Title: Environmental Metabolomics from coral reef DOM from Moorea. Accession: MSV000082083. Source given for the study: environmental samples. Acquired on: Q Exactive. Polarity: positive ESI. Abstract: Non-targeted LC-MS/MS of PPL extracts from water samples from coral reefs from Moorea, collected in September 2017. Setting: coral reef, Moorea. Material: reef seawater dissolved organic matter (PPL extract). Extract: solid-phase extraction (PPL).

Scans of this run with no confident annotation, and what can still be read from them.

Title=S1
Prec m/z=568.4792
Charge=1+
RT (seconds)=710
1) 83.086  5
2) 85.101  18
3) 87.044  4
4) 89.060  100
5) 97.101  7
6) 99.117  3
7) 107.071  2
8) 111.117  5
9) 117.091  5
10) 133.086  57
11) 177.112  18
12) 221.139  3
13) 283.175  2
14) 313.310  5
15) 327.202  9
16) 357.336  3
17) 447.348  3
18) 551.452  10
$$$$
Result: Tentatively CCCCCCCCCCCCCCCCOCCOCCOCCOCCOCCOCCOCCO or a related isomer (C30H62O8, [M+NH4]+). Likely class: Organooxygen compounds. Estimated probability 0.70.
Ranked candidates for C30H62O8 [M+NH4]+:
- 0.70 CCCCCCCCCCCCCCCCOCCOCCOCCOCCOCCOCCOCCO
- 0.30 not listed
Peak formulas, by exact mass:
- 83.086 = C6H11+
- 85.101 = C6H13+
- 97.101 = C7H13+
- 111.117 = C8H15+
- 117.091 = C6H13O2+
- 327.202 = C14H31O8+
- 551.452 = C30H63O8+

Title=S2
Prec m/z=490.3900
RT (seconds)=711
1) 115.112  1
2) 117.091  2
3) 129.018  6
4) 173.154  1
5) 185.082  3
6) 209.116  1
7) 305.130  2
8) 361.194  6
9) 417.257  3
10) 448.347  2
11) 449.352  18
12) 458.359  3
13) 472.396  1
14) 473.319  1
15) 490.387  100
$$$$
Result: Best ion formula, uncertain: C30H52NO4+. Estimated probability 0.81.
Ranked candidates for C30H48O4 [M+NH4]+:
- 0.06 Hederagenin, CC1(C)CCC2(C(=O)O)CCC3(C)C(=CCC4C5(C)CCC(O)C(C)(CO)C5CCC43C)C2C1
- 0.04 Maslinic acid, CC1(C)CCC2(C(=O)O)CCC3(C)C(=CCC4C5(C)CC(O)C(O)C(C)(C)C5CCC43C)C2C1
- 0.90 not listed
Peak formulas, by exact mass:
- 117.091 = C6H13O2+
- 129.018 = C5H5O4+
- 185.082 = C9H13O4+
- 449.352 = C27H47NO4+•
- 490.387 = C30H52NO4+ precursor

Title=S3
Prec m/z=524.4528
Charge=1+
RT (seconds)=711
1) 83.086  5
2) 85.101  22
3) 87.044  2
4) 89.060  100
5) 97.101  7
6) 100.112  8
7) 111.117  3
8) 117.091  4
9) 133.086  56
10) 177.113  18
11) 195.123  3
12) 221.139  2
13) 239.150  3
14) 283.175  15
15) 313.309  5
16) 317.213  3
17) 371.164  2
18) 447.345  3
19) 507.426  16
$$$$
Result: Tentatively CCCCCCCCCCCCCCCCOCCOCCOCCOCCOCCOCCO or a related isomer (C28H58O7, [M+NH4]+). Likely class: Organooxygen compounds. Estimated probability 0.57.
Ranked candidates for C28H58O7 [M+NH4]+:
- 0.57 CCCCCCCCCCCCCCCCOCCOCCOCCOCCOCCOCCO
- 0.43 not listed
Peak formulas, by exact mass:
- 83.086 = C6H11+
- 85.101 = C6H13+
- 97.101 = C7H13+
- 283.175 = C12H27O7+
- 507.426 = C28H59O7+

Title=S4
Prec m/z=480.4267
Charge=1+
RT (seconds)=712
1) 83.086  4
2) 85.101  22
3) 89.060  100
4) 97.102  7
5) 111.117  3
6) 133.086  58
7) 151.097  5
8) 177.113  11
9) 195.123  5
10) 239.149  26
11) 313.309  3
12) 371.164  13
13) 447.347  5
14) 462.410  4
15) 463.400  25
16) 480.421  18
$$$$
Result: Tentatively 2-[2-[2-[2-(2-hexadecoxyethoxy)ethoxy]ethoxy]ethoxy]ethanol, CCCCCCCCCCCCCCCCOCCOCCOCCOCCOCCO or a related isomer (C26H54O6, [M+NH4]+). Likely class: Organooxygen compounds. Estimated probability 0.69.
Ranked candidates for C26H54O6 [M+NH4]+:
- 0.69 2-[2-[2-[2-(2-hexadecoxyethoxy)ethoxy]ethoxy]ethoxy]ethanol, CCCCCCCCCCCCCCCCOCCOCCOCCOCCOCCO
- 0.31 not listed
Peak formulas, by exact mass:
- 83.086 = C6H11+
- 85.101 = C6H13+
- 97.102 = C7H13+
- 151.097 = C6H15O4+
- 195.123 = C8H19O5+
- 239.149 = C10H23O6+
- 463.400 = C26H55O6+
- 480.421 = C26H58NO6+ precursor

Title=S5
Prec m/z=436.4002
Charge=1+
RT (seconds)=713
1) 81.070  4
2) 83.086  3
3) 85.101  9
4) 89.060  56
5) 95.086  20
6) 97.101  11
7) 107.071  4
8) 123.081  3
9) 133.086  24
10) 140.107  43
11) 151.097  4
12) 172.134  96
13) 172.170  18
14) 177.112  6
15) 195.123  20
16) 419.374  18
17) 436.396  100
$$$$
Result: Mass differences fit NH3 to 419.374. By mass alone: 172.170 C10H22NO+, 172.134 C9H18NO2+, 140.107 C8H14NO+, 133.086 C6H13O3+, 97.101 C7H13+, 95.086 C7H11+, 89.060 C4H9O2+, 85.101 C6H13+. Commonly read as 133.086 (polyethylene glycol unit), 89.060 (polyethylene glycol unit), though other structures fit.

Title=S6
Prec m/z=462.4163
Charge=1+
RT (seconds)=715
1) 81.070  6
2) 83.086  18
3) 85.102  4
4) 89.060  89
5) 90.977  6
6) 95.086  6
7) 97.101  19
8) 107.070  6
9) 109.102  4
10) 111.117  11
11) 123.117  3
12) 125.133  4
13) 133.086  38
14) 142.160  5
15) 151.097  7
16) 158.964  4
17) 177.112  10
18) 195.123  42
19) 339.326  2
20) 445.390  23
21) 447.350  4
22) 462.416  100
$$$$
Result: Tentatively 2-[2-[2-(2-octadec-9-enoxyethoxy)ethoxy]ethoxy]ethanol, CCCCCCCCC=CCCCCCCCCOCCOCCOCCOCCO or a related isomer (C26H52O5, [M+NH4]+). Estimated probability 0.63.
Ranked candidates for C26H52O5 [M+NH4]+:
- 0.63 2-[2-[2-(2-octadec-9-enoxyethoxy)ethoxy]ethoxy]ethanol, CCCCCCCCC=CCCCCCCCCOCCOCCOCCOCCO
- 0.37 not listed
Peak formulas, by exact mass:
- 81.070 = C6H9+
- 83.086 = C6H11+
- 85.102 = C6H13+
- 95.086 = C7H11+
- 97.101 = C7H13+
- 107.070 = C4H11O3+
- 109.102 = C8H13+
- 111.117 = C8H15+
- 125.133 = C9H17+
- 151.097 = C6H15O4+
- 195.123 = C8H19O5+
- 445.390 = C26H53O5+
- 462.416 = C26H56NO5+ precursor

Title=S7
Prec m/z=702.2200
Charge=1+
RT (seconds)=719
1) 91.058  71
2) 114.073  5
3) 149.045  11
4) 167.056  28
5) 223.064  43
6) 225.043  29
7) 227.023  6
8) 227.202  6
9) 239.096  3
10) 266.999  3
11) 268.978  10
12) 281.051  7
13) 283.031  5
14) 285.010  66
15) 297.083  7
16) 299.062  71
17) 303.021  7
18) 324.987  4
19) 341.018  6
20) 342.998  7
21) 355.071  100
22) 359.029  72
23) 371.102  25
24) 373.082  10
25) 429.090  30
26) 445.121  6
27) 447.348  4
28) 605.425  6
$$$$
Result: Likely siloxane background ion. Estimated probability 0.95.

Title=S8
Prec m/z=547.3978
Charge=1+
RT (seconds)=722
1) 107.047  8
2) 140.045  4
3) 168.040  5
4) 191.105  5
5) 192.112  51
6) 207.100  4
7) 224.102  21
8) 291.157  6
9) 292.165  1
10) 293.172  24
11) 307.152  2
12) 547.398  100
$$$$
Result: C31H56NaO6+; most likely C31H56O6 as [M+Na]+. No structure assigned. Estimated probability 0.88.
Peak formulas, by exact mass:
- 107.047 = C5H8NaO+
- 191.105 = C10H16NaO2+
- 207.100 = C10H16NaO3+
- 291.157 = C15H24NaO4+
- 293.172 = C15H26NaO4+
- 547.398 = C31H56NaO6+ precursor

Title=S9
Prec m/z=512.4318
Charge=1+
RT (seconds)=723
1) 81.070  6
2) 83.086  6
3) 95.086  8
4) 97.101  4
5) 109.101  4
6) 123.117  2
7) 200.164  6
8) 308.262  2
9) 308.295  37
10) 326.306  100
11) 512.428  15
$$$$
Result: Best ion formula, uncertain: C30H58NO5+. A better scan would help confirm this. Estimated probability 0.78.
Peak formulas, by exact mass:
- 81.070 = C6H9+
- 83.086 = C6H11+
- 95.086 = C7H11+
- 97.101 = C7H13+
- 109.101 = C8H13+
- 200.164 = C11H22NO2+
- 308.295 = C20H38NO+
- 326.306 = C20H40NO2+
- 512.428 = C30H58NO5+ precursor

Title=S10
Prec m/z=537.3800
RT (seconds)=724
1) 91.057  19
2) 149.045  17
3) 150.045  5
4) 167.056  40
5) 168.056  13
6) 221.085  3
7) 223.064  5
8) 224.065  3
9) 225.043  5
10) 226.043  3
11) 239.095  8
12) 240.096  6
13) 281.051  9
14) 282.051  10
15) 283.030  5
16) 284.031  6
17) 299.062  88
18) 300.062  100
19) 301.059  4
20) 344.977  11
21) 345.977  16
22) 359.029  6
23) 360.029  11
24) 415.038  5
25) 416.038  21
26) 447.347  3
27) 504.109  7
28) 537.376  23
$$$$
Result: Likely siloxane background ion. Estimated probability 0.95.

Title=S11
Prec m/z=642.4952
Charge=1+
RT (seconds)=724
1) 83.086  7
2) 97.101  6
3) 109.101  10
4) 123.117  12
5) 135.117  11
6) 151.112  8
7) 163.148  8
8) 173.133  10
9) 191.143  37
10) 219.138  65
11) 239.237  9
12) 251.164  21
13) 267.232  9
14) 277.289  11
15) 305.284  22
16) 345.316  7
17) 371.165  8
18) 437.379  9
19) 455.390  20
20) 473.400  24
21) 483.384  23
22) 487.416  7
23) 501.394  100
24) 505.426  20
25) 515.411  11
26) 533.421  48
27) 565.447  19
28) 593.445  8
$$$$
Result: C36H68NO8+; most likely C36H64O8 as [M+NH4]+. No structure assigned. Estimated probability 0.87.
Peak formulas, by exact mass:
- 83.086 = C6H11+
- 97.101 = C7H13+
- 109.101 = C8H13+
- 123.117 = C9H15+
- 135.117 = C10H15+
- 151.112 = C10H15O+
- 163.148 = C12H19+
- 173.133 = C13H17+
- 191.143 = C13H19O+
- 219.138 = C14H19O2+
- 239.237 = C16H31O+
- 251.164 = C15H23O3+
- 267.232 = C17H31O2+
- 277.289 = C20H37+
- 305.284 = C21H37O+
- 345.316 = C24H41O+
- 505.426 = C32H57O4+
- 515.411 = C33H55O4+
- 533.421 = C33H57O5+
- 565.447 = C34H61O6+

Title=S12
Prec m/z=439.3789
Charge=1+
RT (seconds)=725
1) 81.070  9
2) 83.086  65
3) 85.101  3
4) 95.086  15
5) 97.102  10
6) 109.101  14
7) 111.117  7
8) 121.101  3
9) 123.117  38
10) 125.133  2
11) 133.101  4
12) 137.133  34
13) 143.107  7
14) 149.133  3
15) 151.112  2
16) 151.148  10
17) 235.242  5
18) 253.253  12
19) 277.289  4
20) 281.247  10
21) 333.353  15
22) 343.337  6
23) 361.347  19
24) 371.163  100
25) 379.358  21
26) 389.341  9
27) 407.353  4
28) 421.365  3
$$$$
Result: Best ion formula, uncertain: C27H51O4+. Estimated probability 0.67.
Peak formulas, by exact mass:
- 81.070 = C6H9+
- 83.086 = C6H11+
- 95.086 = C7H11+
- 97.102 = C7H13+
- 109.101 = C8H13+
- 111.117 = C8H15+
- 123.117 = C9H15+
- 137.133 = C10H17+
- 143.107 = C8H15O2+
- 151.148 = C11H19+
- 235.242 = C17H31+
- 253.253 = C17H33O+
- 277.289 = C20H37+
- 281.247 = C18H33O2+
- 333.353 = C24H45+
- 343.337 = C25H43+
- 361.347 = C25H45O+
- 379.358 = C25H47O2+
- 389.341 = C26H45O2+

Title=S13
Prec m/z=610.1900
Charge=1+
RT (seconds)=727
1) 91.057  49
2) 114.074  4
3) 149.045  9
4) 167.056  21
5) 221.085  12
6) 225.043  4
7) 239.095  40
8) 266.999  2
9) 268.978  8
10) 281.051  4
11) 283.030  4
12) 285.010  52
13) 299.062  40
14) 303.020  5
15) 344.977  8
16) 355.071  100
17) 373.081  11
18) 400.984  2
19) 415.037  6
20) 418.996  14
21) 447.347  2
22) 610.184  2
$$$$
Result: Likely siloxane background ion. Estimated probability 0.95.

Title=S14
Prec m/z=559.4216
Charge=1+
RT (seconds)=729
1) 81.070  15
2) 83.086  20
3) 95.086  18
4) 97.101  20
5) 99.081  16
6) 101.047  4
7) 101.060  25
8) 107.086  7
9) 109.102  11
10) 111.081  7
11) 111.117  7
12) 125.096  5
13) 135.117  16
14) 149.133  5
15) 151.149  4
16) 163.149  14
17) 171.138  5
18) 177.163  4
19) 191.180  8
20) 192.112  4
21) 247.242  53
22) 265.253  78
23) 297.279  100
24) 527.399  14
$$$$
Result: C31H59O8+; most likely C31H58O8 as [M+H]+. No structure assigned. Estimated probability 0.83.
Peak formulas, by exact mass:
- 81.070 = C6H9+
- 83.086 = C6H11+
- 95.086 = C7H11+
- 97.101 = C7H13+
- 99.081 = C6H11O+
- 101.060 = C5H9O2+
- 107.086 = C8H11+
- 109.102 = C8H13+
- 111.081 = C7H11O+
- 111.117 = C8H15+
- 125.096 = C8H13O+
- 135.117 = C10H15+
- 149.133 = C11H17+
- 151.149 = C11H19+
- 163.149 = C12H19+
- 171.138 = C10H19O2+
- 191.180 = C14H23+
- 247.242 = C18H31+
- 265.253 = C18H33O+
- 297.279 = C19H37O2+

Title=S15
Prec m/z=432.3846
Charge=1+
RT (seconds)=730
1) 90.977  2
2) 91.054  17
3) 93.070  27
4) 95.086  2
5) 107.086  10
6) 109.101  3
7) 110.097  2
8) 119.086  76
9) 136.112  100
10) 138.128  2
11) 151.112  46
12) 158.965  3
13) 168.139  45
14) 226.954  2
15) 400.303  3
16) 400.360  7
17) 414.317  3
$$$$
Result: C28H50NO2+; most likely C28H49NO2 as [M+H]+. No structure assigned. Estimated probability 0.73.
Peak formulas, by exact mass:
- 91.054 = C7H7+
- 93.070 = C7H9+
- 107.086 = C8H11+
- 119.086 = C9H11+
- 136.112 = C9H14N+
- 151.112 = C10H15O+
- 168.139 = C10H18NO+

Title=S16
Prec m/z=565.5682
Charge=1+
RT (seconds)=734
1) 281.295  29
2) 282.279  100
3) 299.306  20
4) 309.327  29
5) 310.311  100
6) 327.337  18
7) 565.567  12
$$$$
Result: Likely N-[2-(hexadecanoylamino)ethyl]octadecanamide, CCCCCCCCCCCCCCCCCC(=O)NCCNC(=O)CCCCCCCCCCCCCCC or a close isomer (C36H72N2O2, [M+H]+). Estimated probability 0.73.
Ranked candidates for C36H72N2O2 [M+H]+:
- 0.73 N-[2-(hexadecanoylamino)ethyl]octadecanamide, CCCCCCCCCCCCCCCCCC(=O)NCCNC(=O)CCCCCCCCCCCCCCC
- 0.27 not listed
Peak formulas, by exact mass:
- 281.295 = C18H37N2+
- 282.279 = C18H36NO+
- 299.306 = C18H39N2O+
- 309.327 = C20H41N2+
- 310.311 = C20H40NO+
- 327.337 = C20H43N2O+
- 565.567 = C36H73N2O2+ precursor

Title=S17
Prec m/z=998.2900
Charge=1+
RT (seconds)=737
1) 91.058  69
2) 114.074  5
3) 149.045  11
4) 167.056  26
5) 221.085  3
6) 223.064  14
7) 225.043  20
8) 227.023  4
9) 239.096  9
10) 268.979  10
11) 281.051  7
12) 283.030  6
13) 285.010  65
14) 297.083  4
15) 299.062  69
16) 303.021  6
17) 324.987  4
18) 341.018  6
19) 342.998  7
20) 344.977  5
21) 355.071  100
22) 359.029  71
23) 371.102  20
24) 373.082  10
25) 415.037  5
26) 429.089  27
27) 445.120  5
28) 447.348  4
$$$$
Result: Likely siloxane background ion. Estimated probability 0.95.

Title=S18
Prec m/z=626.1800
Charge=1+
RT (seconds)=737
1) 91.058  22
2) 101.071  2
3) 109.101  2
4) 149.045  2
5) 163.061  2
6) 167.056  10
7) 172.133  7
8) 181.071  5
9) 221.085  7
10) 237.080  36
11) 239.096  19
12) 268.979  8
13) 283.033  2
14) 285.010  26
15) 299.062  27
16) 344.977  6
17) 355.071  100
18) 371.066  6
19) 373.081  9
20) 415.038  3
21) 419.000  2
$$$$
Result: Likely siloxane background ion. Estimated probability 0.95.

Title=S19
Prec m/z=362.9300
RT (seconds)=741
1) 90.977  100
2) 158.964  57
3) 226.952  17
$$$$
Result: Reads as salt cluster ion (C2H9O10SNa6+). Estimated probability 0.97.
